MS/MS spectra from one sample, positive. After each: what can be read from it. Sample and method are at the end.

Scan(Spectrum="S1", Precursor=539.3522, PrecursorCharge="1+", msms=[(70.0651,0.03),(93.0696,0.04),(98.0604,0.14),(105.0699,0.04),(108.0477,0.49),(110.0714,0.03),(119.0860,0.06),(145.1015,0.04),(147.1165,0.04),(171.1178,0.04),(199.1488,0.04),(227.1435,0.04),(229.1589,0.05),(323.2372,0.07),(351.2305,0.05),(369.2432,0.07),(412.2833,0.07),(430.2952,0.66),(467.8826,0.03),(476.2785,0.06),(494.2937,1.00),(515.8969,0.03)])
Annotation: Precursor loses C2H7N to 494.2937. By mass alone: 119.0860 C9H11+, 98.0604 C5H8NO+. Tentative formulas, best first: C29H51N2O5S+ (score 0.11, explains 90%). RT = 298 s

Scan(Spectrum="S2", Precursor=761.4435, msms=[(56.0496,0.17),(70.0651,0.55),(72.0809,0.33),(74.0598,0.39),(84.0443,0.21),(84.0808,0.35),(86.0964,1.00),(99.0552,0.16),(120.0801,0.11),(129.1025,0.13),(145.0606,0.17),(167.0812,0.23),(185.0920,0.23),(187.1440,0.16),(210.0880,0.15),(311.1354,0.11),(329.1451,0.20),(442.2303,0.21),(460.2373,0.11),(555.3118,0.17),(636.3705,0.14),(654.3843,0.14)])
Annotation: By mass alone: 167.0812 C8H11N2O2+, 145.0606 C5H9N2O3+, 129.1025 C6H13N2O+, 99.0552 C4H7N2O+, 86.0964 C5H12N+, 84.0808 C5H10N+, 84.0443 C4H6NO+, 74.0598 C3H8NO+, 72.0809 C4H10N+, 70.0651 C4H8N+, 56.0496 C3H6N+. Often a marker: 86.0964 (leucine or isoleucine immonium), 84.0808 (lysine or pipecolate immonium), 84.0443 (glutamate or glutamine fragment); isomers are possible. RT = 252 s

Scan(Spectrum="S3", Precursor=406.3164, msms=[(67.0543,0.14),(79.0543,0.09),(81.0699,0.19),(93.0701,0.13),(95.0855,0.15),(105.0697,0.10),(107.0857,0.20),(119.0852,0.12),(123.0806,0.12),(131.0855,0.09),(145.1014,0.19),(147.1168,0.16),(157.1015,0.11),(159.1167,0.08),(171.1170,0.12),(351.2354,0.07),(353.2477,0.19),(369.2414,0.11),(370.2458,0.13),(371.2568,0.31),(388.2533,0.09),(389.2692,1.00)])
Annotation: By mass alone: 171.1170 C13H15+, 159.1167 C12H15+, 157.1015 C12H13+, 147.1168 C11H15+, 145.1014 C11H13+, 131.0855 C10H11+, 123.0806 C8H11O+, 119.0852 C9H11+, 107.0857 C8H11+, 105.0697 C8H9+, 95.0855 C7H11+, 93.0701 C7H9+, 81.0699 C6H9+, 79.0543 C6H7+, 67.0543 C5H7+. RT = 361 s

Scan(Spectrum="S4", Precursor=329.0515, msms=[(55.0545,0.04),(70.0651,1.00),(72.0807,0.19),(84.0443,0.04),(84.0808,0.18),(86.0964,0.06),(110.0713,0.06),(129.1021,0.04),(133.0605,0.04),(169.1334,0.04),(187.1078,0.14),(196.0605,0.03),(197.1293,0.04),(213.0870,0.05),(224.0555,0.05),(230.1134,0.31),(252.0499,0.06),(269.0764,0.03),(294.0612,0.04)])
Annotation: By mass alone: 110.0713 C5H8N3+, 86.0964 C5H12N+, 84.0808 C5H10N+, 72.0807 C4H10N+, 70.0651 C4H8N+. Often a marker: 84.0808 (lysine or pipecolate immonium), 70.0651 (proline immonium); isomers are possible. RT = 63 s

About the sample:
Source: Mus musculus
Instrument: Q Exactive
Preparation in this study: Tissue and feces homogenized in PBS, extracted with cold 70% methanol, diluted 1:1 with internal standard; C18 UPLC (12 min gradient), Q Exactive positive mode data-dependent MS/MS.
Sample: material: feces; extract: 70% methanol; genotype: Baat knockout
Study: BAAT knockout mouse metabolome
Accession: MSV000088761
